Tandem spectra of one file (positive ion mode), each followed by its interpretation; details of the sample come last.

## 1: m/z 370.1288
m/z:370.1287 | relInt:19 | id:C20H20NO6+ (precursor)
m/z:352.1198 | relInt:2
m/z:327.0867 | relInt:3
m/z:322.0787 | relInt:2
m/z:321.0759 | relInt:10 | id:C19H13O5+ (CH7NO lost)
m/z:311.0829 | relInt:3
m/z:310.0796 | relInt:18
m/z:309.0757 | relInt:100 | id:C18H13O5+ (C2H7NO lost)
m/z:307.0598 | relInt:3
m/z:306.0520 | relInt:7
m/z:295.0569 | relInt:3
m/z:294.0523 | relInt:9
m/z:291.0649 | relInt:3
m/z:289.0497 | relInt:4
m/z:283.0967 | relInt:2
m/z:282.0832 | relInt:2
m/z:281.0800 | relInt:12
m/z:280.0690 | relInt:10
m/z:279.0652 | relInt:46 | id:C17H11O4+ (C3H9NO2 lost)
m/z:278.0561 | relInt:4
m/z:277.0486 | relInt:5
m/z:266.0568 | relInt:6
m/z:264.0425 | relInt:2
m/z:263.0698 | relInt:3
m/z:261.0550 | relInt:5 | id:C17H9O3+ (C3H11NO3 lost)
m/z:252.0737 | relInt:3
m/z:251.0695 | relInt:16
m/z:249.0551 | relInt:4
m/z:233.0611 | relInt:2
m/z:223.0750 | relInt:3
m/z:191.0896 | relInt:4
m/z:190.0861 | relInt:23 | id:C11H12NO2+ (C9H8O4 lost)
m/z:189.0776 | relInt:5
m/z:179.0347 | relInt:3
m/z:176.0705 | relInt:6 | id:C10H10NO2+ (C10H10O4 lost)
m/z:149.0604 | relInt:3
Tentatively COc1ccc2c(c1O)C(=O)OC2C1c2cc3c(cc2CCN1C)OCO3 or a related isomer (C20H19NO6, [M+H]+). (p = 0.52). tR 3.2 min.
Ranked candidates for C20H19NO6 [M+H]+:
COc1ccc2c(c1O)C(=O)OC2C1c2cc3c(cc2CCN1C)OCO3, p=0.40
COc1c(O)ccc2c1C(=O)OC2C1c2cc3c(cc2CCN1C)OCO3, p=0.04
something else, p=0.56

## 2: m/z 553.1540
m/z:553.1539 | relInt:100 | id:C23H30NaO14+ (precursor)
m/z:536.1434 | relInt:4
m/z:535.1437 | relInt:19 | id:C23H28NaO13+ (H2O lost)
m/z:391.1018 | relInt:19 | id:C17H20NaO9+ (C6H10O5 lost)
m/z:380.1083 | relInt:3
m/z:379.1010 | relInt:20 | id:C16H20NaO9+ (C7H10O5 lost)
m/z:362.0901 | relInt:4
m/z:361.0876 | relInt:36
m/z:215.0587 | relInt:4
m/z:197.0455 | relInt:4 | id:C9H9O5+
m/z:177.0548 | relInt:17 | id:C10H9O3+
m/z:147.0411 | relInt:3 | id:C7H8NaO2+
C23H30NaO14+; most likely C23H30O14 as [M+Na]+. No structure assigned. (p = 0.96). tR 1.7 min.

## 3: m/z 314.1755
m/z:314.1751 | relInt:100 | id:C19H24NO3+ (precursor)
m/z:271.1328 | relInt:10 | id:C17H19O3+ (C2H5N lost)
m/z:270.1213 | relInt:8
m/z:269.1174 | relInt:44 | id:C17H17O3+ (C2H7N lost)
m/z:254.0940 | relInt:4
m/z:251.1061 | relInt:2
m/z:239.1041 | relInt:3
m/z:238.0936 | relInt:2
m/z:237.0909 | relInt:15 | id:C16H13O2+ (C3H11NO lost)
m/z:219.0817 | relInt:2 | id:C16H11O+ (C3H13NO2 lost)
m/z:211.1103 | relInt:2
m/z:210.0999 | relInt:2
m/z:209.0964 | relInt:13 | id:C15H13O+ (C4H11NO2 lost)
m/z:207.1264 | relInt:3
m/z:194.1153 | relInt:2
m/z:194.0718 | relInt:3
m/z:193.1079 | relInt:4
m/z:192.1020 | relInt:8 | id:C11H14NO2+ (C8H10O lost)
m/z:191.0870 | relInt:2
m/z:177.0907 | relInt:5 | id:C11H13O2+ (C8H11NO lost)
m/z:176.0777 | relInt:2
m/z:175.0749 | relInt:11 | id:C11H11O2+ (C8H13NO lost)
m/z:163.0754 | relInt:2 | id:C10H11O2+ (C9H13NO lost)
m/z:151.0760 | relInt:3 | id:C9H11O2+ (C10H13NO lost)
m/z:151.0390 | relInt:2
m/z:149.0604 | relInt:2
m/z:147.0804 | relInt:3 | id:C10H11O+ (C9H13NO2 lost)
m/z:146.0702 | relInt:2
m/z:145.0650 | relInt:10 | id:C10H9O+ (C9H15NO2 lost)
m/z:144.0525 | relInt:2
m/z:143.0492 | relInt:19 | id:C10H7O+ (C9H17NO2 lost)
m/z:137.0595 | relInt:8 | id:C8H9O2+ (C11H15NO lost)
m/z:121.0644 | relInt:7 | id:C8H9O+ (C11H15NO2 lost)
m/z:115.0555 | relInt:5
m/z:108.0535 | relInt:4
m/z:107.0492 | relInt:46 | id:C7H7O+
Tentatively Lotusine, COc1cc2c(cc1O)CC[N+](C)(C)C2Cc1ccc(O)cc1 or a related isomer (C19H24NO3, [M]+). (p = 0.58). tR 3.5 min.

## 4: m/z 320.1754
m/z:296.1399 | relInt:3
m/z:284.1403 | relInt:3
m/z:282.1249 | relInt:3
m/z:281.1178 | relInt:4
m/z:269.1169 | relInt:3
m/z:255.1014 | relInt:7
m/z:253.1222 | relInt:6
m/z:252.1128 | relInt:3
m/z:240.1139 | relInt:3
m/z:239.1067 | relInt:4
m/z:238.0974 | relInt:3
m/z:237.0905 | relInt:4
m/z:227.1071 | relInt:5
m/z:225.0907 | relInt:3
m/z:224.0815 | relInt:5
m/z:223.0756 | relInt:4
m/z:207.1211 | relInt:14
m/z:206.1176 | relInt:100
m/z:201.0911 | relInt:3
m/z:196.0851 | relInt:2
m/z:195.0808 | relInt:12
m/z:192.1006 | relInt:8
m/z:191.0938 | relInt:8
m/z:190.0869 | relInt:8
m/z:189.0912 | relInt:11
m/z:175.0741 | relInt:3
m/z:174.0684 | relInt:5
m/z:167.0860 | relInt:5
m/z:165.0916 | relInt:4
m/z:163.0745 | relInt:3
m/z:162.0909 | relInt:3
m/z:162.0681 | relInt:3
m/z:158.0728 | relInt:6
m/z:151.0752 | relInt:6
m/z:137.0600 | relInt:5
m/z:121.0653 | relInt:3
Reads as calcium adduct ion (CaC13H30NO5+). (p = 0.54). tR 4.0 min.

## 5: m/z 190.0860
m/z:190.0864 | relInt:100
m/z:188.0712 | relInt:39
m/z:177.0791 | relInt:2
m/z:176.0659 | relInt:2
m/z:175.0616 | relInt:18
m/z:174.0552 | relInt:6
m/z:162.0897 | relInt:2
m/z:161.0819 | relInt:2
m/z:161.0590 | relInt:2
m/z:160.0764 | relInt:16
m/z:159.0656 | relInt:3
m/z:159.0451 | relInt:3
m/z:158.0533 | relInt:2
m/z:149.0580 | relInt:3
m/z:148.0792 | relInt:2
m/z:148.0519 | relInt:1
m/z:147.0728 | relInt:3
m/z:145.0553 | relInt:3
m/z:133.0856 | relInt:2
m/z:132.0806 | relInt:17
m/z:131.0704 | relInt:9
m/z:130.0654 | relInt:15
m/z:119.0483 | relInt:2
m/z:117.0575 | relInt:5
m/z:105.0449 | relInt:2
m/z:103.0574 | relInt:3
C11H12NO2+; most likely C11H11NO2 as [M+H]+. No structure assigned. tR 0.6 min.

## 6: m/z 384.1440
m/z:384.1448 | relInt:100 | id:C21H22NO6+ (precursor)
m/z:382.1286 | relInt:8
m/z:366.1384 | relInt:1
m/z:354.0959 | relInt:2
m/z:352.1088 | relInt:2
m/z:351.1104 | relInt:11 | id:C20H17NO5+•
m/z:350.1017 | relInt:3
m/z:349.0950 | relInt:2
m/z:340.1539 | relInt:2 | id:C20H22NO4+ (CO2 lost)
m/z:338.1020 | relInt:1
m/z:337.0908 | relInt:5
m/z:336.0870 | relInt:31 | id:C19H14NO5+ (C2H8O lost)
m/z:335.0923 | relInt:1 | id:C20H15O5+ (CH7NO lost)
m/z:334.0748 | relInt:2
m/z:325.1207 | relInt:2
m/z:324.1223 | relInt:11
m/z:323.1089 | relInt:4
m/z:322.1068 | relInt:14
m/z:318.0766 | relInt:1 | id:C19H12NO4+ (C2H10O2 lost)
m/z:310.1061 | relInt:2
m/z:309.1007 | relInt:1
m/z:308.0914 | relInt:5 | id:C18H14NO4+ (C3H8O2 lost)
m/z:307.0820 | relInt:1
m/z:306.1127 | relInt:1
m/z:306.0735 | relInt:1
m/z:305.1079 | relInt:1
m/z:304.0884 | relInt:1
m/z:294.1089 | relInt:1
m/z:292.0896 | relInt:1
m/z:290.0792 | relInt:2
m/z:190.0875 | relInt:3 | id:C11H12NO2+ (C10H10O4 lost)
m/z:188.0722 | relInt:2
m/z:177.0571 | relInt:1
m/z:175.0724 | relInt:1
m/z:147.0431 | relInt:1
m/z:119.0484 | relInt:1 | id:C8H7O+
Ion formula probably C21H22NO6+. (p = 0.88). tR 3.7 min.

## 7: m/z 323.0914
m/z:323.0914 | relInt:65 | id:C19H15O5+ (precursor)
m/z:308.0677 | relInt:23 | id:C18H12O5+•
m/z:307.0602 | relInt:6 | id:C18H11O5+ (CH4 lost)
m/z:296.0981 | relInt:6
m/z:295.0967 | relInt:34 | id:C18H15O4+ (CO lost)
m/z:294.0855 | relInt:20
m/z:293.0804 | relInt:100 | id:C18H13O4+ (CH2O lost)
m/z:292.0735 | relInt:29 | id:C18H12O4+•
m/z:291.0659 | relInt:6 | id:C18H11O4+ (CH4O lost)
m/z:280.0723 | relInt:23
m/z:279.0642 | relInt:22
m/z:278.0579 | relInt:26 | id:C17H10O4+•
m/z:277.0482 | relInt:12
m/z:266.0900 | relInt:9
m/z:266.0549 | relInt:5
m/z:265.0858 | relInt:65 | id:C17H13O3+ (C2H2O2 lost)
m/z:265.0497 | relInt:12 | id:C16H9O4+ (C3H6O lost)
m/z:264.0789 | relInt:5
m/z:263.0686 | relInt:7
m/z:262.0602 | relInt:8
m/z:261.0549 | relInt:5 | id:C17H9O3+ (C2H6O2 lost)
m/z:260.0443 | relInt:7
m/z:252.0749 | relInt:11
m/z:251.0687 | relInt:21
m/z:250.0618 | relInt:41
m/z:249.0555 | relInt:15 | id:C16H9O3+ (C3H6O2 lost)
m/z:245.0611 | relInt:5 | id:C17H9O2+ (C2H6O3 lost)
m/z:237.0898 | relInt:8
m/z:235.0745 | relInt:14
m/z:234.0676 | relInt:9
m/z:233.0607 | relInt:5 | id:C16H9O2+ (C3H6O3 lost)
m/z:232.0527 | relInt:10
m/z:222.0660 | relInt:17
m/z:221.0582 | relInt:9
m/z:194.0712 | relInt:6
m/z:176.0690 | relInt:6
C19H15O5+; most likely C19H14O5 as [M+H]+. No structure assigned. (p = 0.76). tR 3.8 min.
Ranked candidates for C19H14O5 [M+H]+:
6-(6-methoxy-1,3-benzodioxol-5-yl)benzo[f][1,3]benzodioxole, COc1cc2c(cc1-c1ccc3cc4c(cc3c1)OCO4)OCO2, p=0.43
C=Cc1cc2c(cc1C#Cc1cc3c(cc1OC)OCO3)OCO2, p=0.14
something else, p=0.43

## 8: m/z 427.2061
m/z:373.1770 | relInt:8 | id:C20H25N2O5+ (3 H2O lost)
m/z:343.1694 | relInt:12
m/z:266.1464 | relInt:7
m/z:265.1436 | relInt:21 | id:C15H21O4+ (C5H10N2O4 lost)
m/z:248.1293 | relInt:11 | id:C14H18NO3+ (C6H13NO5 lost)
m/z:247.1312 | relInt:7
m/z:229.1197 | relInt:5 | id:C10H17N2O4+ (C10H14O4 lost)
m/z:219.0177 | relInt:6
m/z:215.1401 | relInt:5 | id:C10H19N2O3+
m/z:201.1302 | relInt:6
m/z:178.0587 | relInt:15
m/z:177.0549 | relInt:100 | id:C10H9O3+
m/z:175.0765 | relInt:6 | id:C11H11O2+
m/z:150.0995 | relInt:5
m/z:147.0796 | relInt:6
m/z:145.0293 | relInt:13 | id:C9H5O2+
m/z:135.0818 | relInt:6
C20H31N2O8+; most likely C20H30N2O8 as [M+H]+. No structure assigned. (p = 0.90). tR 1.9 min.
Ranked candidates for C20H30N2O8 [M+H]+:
COc1cc(C=CC(=O)NCCCCNCC(=O)C(O)C(O)C(O)CO)ccc1O (in silico), p=0.21
something else, p=0.79

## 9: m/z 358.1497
m/z:358.1483 | relInt:6 | id:C16H24NO8+ (precursor)
m/z:356.1545 | relInt:2
m/z:338.1633 | relInt:3
m/z:197.0992 | relInt:7
m/z:196.0974 | relInt:86 | id:C10H14NO3+ (C6H10O5 lost)
m/z:181.0710 | relInt:3
m/z:180.0739 | relInt:11
m/z:179.0703 | relInt:100 | id:C10H11O3+ (C6H13NO5 lost)
m/z:178.0850 | relInt:6
m/z:161.0596 | relInt:14 | id:C10H9O2+ (C6H15NO6 lost)
m/z:153.0536 | relInt:5
m/z:151.0735 | relInt:9
m/z:151.0402 | relInt:6 | id:C8H7O3+
m/z:139.0362 | relInt:3
m/z:127.0401 | relInt:6 | id:C6H7O3+
m/z:123.0435 | relInt:5 | id:C7H7O2+
m/z:97.0301 | relInt:3
C16H24NO8+; most likely C16H23NO8 as [M+H]+. No structure assigned. This scan alone may not settle the call. (p = 0.90). tR 0.5 min.

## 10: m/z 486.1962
m/z:486.1949 | relInt:23 | id:C22H32NO11+ (precursor)
m/z:470.2025 | relInt:12
m/z:326.1578 | relInt:5
m/z:325.1465 | relInt:26
m/z:324.1429 | relInt:100
m/z:310.1263 | relInt:6
m/z:308.1532 | relInt:15
m/z:308.1191 | relInt:5
m/z:306.1331 | relInt:12 | id:C16H20NO5+ (C6H12O6 lost)
m/z:236.0914 | relInt:6 | id:C12H14NO4+
m/z:199.1131 | relInt:7
m/z:198.1131 | relInt:52 | id:C10H16NO3+
m/z:180.0724 | relInt:13
m/z:179.0697 | relInt:90 | id:C10H11O3+
m/z:153.0494 | relInt:5
m/z:151.0746 | relInt:5
m/z:127.0387 | relInt:8 | id:C6H7O3+
m/z:111.0422 | relInt:5
Ion formula probably C22H32NO11+. This ion alone may not settle the call. (p = 0.66). tR 0.5 min.

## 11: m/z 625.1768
m/z:623.0314 | relInt:14
m/z:622.0286 | relInt:67
m/z:558.0140 | relInt:3
m/z:540.0062 | relInt:8
m/z:477.9899 | relInt:3
m/z:319.0710 | relInt:3
m/z:318.0690 | relInt:17
m/z:317.0659 | relInt:100 | id:C16H13O7+
The ion is C28H33O16+. This scan alone may not settle the call. (p = 0.95). tR 4.0 min.

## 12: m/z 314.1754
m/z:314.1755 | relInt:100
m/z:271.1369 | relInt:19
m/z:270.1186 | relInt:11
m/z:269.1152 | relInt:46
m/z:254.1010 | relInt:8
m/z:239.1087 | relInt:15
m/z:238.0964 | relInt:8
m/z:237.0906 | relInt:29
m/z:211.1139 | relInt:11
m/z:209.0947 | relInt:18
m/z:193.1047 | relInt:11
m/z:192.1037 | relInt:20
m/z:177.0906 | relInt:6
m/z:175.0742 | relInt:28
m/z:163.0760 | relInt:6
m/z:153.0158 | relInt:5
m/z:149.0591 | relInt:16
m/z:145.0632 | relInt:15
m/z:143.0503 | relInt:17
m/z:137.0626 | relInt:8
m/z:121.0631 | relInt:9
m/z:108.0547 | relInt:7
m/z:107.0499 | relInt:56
Ion formula probably C19H24NO3+. The call may need more than this one scan. tR 2.4 min.

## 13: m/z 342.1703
m/z:342.1699 | relInt:37 | id:C20H24NO4+ (precursor)
m/z:300.1308 | relInt:2
m/z:299.1277 | relInt:11 | id:C18H19O4+ (C2H5N lost)
m/z:298.1151 | relInt:18
m/z:297.1121 | relInt:100 | id:C18H17O4+ (C2H7N lost)
m/z:284.1017 | relInt:4
m/z:283.0916 | relInt:7
m/z:282.0885 | relInt:44 | id:C17H14O4+•
m/z:279.1019 | relInt:5 | id:C18H15O3+ (C2H9NO lost)
m/z:267.0989 | relInt:5
m/z:267.0649 | relInt:5
m/z:266.0893 | relInt:21
m/z:265.0856 | relInt:94 | id:C17H13O3+ (C3H11NO lost)
m/z:264.0780 | relInt:2
m/z:255.1009 | relInt:3
m/z:253.0869 | relInt:2
m/z:251.0696 | relInt:2
m/z:250.0626 | relInt:4
m/z:247.0767 | relInt:5 | id:C17H11O2+ (C3H13NO2 lost)
m/z:238.0949 | relInt:8
m/z:237.0904 | relInt:28
m/z:236.0824 | relInt:5
m/z:235.0749 | relInt:6
m/z:233.0607 | relInt:5
m/z:223.0734 | relInt:3
m/z:222.0668 | relInt:14
m/z:219.0794 | relInt:10
m/z:209.0966 | relInt:8 | id:C15H13O+ (C5H11NO3 lost)
m/z:208.0857 | relInt:3
m/z:207.0802 | relInt:7 | id:C15H11O+ (C5H13NO3 lost)
m/z:205.0651 | relInt:4
m/z:191.0861 | relInt:10 | id:C15H11+ (C5H13NO4 lost)
The ion is C20H24NO4+. (p = 1.00). tR 3.3 min.
Ranked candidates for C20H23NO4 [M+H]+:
Magnoflorine, COc1cc2c3c(c1[O-])-c1c(ccc(OC)c1O)CC3[N+](C)(C)CC2, p=0.30
something else, p=0.70

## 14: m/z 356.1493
m/z:339.1449 | relInt:3
m/z:338.1381 | relInt:15 | id:C20H20NO4+ (H2O lost)
m/z:336.1230 | relInt:3
m/z:323.1101 | relInt:5
m/z:322.1048 | relInt:10
m/z:305.1012 | relInt:2
m/z:304.0967 | relInt:7 | id:C19H14NO3+ (CH8O2 lost)
m/z:273.0758 | relInt:5 | id:C15H13O5+ (C5H9N lost)
m/z:193.1026 | relInt:9
m/z:192.1021 | relInt:100 | id:C11H14NO2+ (C9H8O3 lost)
m/z:177.0788 | relInt:7
m/z:153.0184 | relInt:4
C20H22NO5+; most likely C20H21NO5 as [M+H]+. No structure assigned. (p = 0.86). tR 3.9 min.

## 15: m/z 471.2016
m/z:471.2001 | relInt:13 | id:C26H31O8+ (precursor)
m/z:453.1911 | relInt:8 | id:C26H29O7+ (H2O lost)
m/z:427.2072 | relInt:9
m/z:426.1999 | relInt:29
m/z:425.1960 | relInt:93 | id:C25H29O6+ (CH2O2 lost)
m/z:409.2039 | relInt:7
m/z:407.1827 | relInt:10
m/z:367.1899 | relInt:13 | id:C23H27O4+ (C3H4O4 lost)
m/z:365.1756 | relInt:7 | id:C23H25O4+ (C3H6O4 lost)
m/z:339.1953 | relInt:12 | id:C22H27O3+ (C4H4O5 lost)
m/z:337.1792 | relInt:6
m/z:319.1721 | relInt:5
m/z:279.1351 | relInt:6
m/z:231.0646 | relInt:5 | id:C13H11O4+
m/z:215.1053 | relInt:7
m/z:213.0905 | relInt:16 | id:C14H13O2+
m/z:205.0484 | relInt:15
m/z:201.0907 | relInt:7 | id:C13H13O2+
m/z:197.0952 | relInt:7
m/z:187.0757 | relInt:12 | id:C12H11O2+
m/z:175.1118 | relInt:5 | id:C12H15O+
m/z:175.0758 | relInt:10 | id:C11H11O2+
m/z:173.1326 | relInt:5 | id:C13H17+
m/z:173.0963 | relInt:5 | id:C12H13O+
m/z:162.0637 | relInt:10
m/z:161.0597 | relInt:100 | id:C10H9O2+
m/z:159.0814 | relInt:5 | id:C11H11O+
m/z:157.1002 | relInt:5
m/z:149.0592 | relInt:8 | id:C9H9O2+
m/z:147.0810 | relInt:5 | id:C10H11O+
m/z:145.0659 | relInt:5 | id:C10H9O+
m/z:133.0647 | relInt:12 | id:C9H9O+
m/z:121.0644 | relInt:5 | id:C8H9O+
m/z:105.0708 | relInt:8 | id:C8H9+
m/z:95.0504 | relInt:6
m/z:95.0140 | relInt:14
Tentatively Limonin, CC1(C)OC2CC(=O)OCC23C1CC(=O)C1(C)C3CCC2(C)C(c3ccoc3)OC(=O)C3OC321 (C26H30O8, [M+H]+). (p = 0.50). tR 3.8 min.
Ranked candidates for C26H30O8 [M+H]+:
Limonin, CC1(C)OC2CC(=O)OCC23C1CC(=O)C1(C)C3CCC2(C)C(c3ccoc3)OC(=O)C3OC321, p=0.50
something else, p=0.50

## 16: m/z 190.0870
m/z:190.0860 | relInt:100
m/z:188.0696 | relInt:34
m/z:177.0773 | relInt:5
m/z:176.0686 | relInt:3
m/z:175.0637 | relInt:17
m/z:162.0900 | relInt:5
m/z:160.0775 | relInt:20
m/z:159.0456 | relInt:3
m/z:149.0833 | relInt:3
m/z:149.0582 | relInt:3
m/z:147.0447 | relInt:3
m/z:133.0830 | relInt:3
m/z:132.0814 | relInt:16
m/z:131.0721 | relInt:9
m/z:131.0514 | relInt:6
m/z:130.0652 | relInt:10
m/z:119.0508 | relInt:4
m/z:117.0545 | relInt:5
The ion is C11H12NO2+. Possibly formed in the source. tR 0.6 min.

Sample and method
Source given for the study: food metagenome
Instrument: maXis
Extract: ethanol-water (19:1)
Material: Tea_herbal
Method: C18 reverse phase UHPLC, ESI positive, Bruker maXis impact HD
Food category: food_source_plant
Setting: solid material, frozen
Project: GFOP - Food - Beverage - Data set 1
Keywords: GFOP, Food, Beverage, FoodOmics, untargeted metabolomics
